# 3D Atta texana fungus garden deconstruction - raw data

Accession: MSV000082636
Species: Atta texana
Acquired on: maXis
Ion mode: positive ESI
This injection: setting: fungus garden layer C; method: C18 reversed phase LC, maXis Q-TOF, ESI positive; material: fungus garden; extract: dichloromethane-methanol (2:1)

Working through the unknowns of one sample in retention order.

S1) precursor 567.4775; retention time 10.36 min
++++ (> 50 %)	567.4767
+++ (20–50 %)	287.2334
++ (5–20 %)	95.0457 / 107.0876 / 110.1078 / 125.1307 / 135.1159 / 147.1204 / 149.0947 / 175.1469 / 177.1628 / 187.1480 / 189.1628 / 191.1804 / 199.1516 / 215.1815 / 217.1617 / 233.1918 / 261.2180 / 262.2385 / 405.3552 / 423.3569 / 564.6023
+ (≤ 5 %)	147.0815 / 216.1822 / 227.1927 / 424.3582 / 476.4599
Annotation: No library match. No formula scored well.

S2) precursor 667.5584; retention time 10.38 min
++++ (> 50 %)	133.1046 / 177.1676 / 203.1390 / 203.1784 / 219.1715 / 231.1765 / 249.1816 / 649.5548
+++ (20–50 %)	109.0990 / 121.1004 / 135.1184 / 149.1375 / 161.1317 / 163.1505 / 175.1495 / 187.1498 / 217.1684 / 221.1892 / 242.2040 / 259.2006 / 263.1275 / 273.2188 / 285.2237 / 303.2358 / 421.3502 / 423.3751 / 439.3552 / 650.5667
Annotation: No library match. No formula scored well. Small ions: 161.1317 C12H17+.

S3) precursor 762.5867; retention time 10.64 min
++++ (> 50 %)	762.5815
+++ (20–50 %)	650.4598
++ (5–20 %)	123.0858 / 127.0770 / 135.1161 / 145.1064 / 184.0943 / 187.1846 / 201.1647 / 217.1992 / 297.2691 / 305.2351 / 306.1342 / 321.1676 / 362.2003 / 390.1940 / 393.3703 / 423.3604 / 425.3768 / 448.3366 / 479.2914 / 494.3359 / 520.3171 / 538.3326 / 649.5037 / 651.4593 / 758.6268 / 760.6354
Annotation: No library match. No formula scored well.

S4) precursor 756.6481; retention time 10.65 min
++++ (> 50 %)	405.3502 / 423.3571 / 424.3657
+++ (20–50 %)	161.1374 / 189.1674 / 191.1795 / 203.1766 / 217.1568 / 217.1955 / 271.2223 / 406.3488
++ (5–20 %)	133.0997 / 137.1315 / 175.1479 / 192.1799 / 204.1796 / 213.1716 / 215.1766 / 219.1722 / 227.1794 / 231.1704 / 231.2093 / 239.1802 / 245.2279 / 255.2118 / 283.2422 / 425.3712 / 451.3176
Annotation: Tentative composition C48H86NO5+. Much of the strong signal is not assigned to this ion.

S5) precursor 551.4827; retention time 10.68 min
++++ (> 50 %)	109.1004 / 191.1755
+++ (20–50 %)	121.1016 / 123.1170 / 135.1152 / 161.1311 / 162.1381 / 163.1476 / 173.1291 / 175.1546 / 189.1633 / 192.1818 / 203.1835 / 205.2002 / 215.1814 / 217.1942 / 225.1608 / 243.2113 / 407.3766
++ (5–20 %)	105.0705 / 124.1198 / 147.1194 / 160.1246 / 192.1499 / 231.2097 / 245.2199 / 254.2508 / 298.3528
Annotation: Tentative composition C38H63O2+. A better scan would help confirm this.

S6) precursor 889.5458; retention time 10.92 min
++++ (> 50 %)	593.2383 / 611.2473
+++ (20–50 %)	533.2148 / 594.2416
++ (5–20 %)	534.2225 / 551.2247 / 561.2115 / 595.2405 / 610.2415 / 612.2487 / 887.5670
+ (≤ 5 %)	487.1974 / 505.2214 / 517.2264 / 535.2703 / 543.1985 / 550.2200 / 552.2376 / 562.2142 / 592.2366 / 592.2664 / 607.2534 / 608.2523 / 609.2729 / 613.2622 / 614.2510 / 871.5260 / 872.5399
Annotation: Tentative composition C54H73N4O7+. The call may need more than this one scan.
Peak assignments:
  533.2148 C29H31N3O7+•
  534.2225 C29H32N3O7+
  561.2115 C33H29N4O5+
  593.2383 C34H33N4O6+
  610.2415 C34H34N4O7+•
  611.2473 C34H35N4O7+

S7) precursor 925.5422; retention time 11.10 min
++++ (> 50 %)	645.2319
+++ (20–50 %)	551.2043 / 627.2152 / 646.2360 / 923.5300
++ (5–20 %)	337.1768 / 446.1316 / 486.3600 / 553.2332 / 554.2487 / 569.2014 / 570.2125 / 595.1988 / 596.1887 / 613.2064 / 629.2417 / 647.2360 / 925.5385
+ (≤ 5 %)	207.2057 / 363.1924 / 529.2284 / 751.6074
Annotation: Likely formula C55H74N4O7 ([M+Na]+, ion C55H74N4NaO7+). Another ion of the same compound would help confirm this.
Peak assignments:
  446.1316 C22H21N3NaO6+
  529.2284 C29H34N2NaO6+
  554.2487 C32H37NNaO6+
  613.2064 C34H30N4NaO6+
  645.2319 C35H34N4NaO7+
  925.5385 precursor

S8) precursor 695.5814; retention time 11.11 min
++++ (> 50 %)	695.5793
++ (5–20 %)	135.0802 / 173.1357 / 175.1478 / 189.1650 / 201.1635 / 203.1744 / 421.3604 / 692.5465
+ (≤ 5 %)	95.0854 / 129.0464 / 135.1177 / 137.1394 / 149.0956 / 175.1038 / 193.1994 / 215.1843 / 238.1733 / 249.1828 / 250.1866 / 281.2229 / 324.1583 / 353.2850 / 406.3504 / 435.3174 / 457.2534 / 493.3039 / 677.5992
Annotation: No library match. No formula scored well. Small ions: 95.0854 C7H11+.

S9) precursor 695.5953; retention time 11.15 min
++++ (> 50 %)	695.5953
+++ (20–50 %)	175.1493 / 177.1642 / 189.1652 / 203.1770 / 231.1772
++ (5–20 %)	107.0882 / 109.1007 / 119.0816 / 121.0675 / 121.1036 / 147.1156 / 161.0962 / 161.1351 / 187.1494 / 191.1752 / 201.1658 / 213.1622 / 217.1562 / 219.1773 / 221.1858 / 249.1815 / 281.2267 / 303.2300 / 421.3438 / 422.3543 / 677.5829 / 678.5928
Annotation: Tentative composition C46H79O4+.

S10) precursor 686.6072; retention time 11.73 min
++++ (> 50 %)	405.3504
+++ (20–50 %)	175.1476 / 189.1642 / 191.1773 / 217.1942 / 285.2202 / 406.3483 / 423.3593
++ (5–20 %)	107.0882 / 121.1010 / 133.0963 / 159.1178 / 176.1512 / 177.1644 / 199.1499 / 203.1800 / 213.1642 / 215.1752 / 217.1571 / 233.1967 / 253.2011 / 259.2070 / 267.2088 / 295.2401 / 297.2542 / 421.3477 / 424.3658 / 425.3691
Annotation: Tentative composition C44H80NO4+. Much of the strong signal is not assigned to this ion.

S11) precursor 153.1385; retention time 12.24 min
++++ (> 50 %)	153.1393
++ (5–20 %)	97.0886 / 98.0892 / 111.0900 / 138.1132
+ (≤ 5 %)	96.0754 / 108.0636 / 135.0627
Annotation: Tentative composition C9H17N2+.

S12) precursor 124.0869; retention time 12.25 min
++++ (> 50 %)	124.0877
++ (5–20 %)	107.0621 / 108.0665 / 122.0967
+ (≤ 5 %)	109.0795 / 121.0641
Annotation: Tentative composition C6H10N3+. May be an in-source fragment.

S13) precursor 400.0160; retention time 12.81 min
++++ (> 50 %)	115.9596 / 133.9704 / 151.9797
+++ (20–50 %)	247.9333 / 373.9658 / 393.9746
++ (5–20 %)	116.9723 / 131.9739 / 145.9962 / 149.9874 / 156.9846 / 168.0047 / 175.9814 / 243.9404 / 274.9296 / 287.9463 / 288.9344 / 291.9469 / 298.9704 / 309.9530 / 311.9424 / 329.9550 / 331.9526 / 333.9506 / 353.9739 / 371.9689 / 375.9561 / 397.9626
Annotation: Reads as inorganic or metal-containing ion.

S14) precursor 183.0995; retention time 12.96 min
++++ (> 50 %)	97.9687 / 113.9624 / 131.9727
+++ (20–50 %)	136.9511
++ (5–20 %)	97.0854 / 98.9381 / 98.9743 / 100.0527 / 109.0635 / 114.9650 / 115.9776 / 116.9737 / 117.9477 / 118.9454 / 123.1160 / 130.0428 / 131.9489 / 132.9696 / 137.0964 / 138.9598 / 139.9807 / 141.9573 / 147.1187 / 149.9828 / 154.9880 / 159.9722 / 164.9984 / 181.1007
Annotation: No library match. No formula scored well. Small ions: 123.1160 C9H15+.
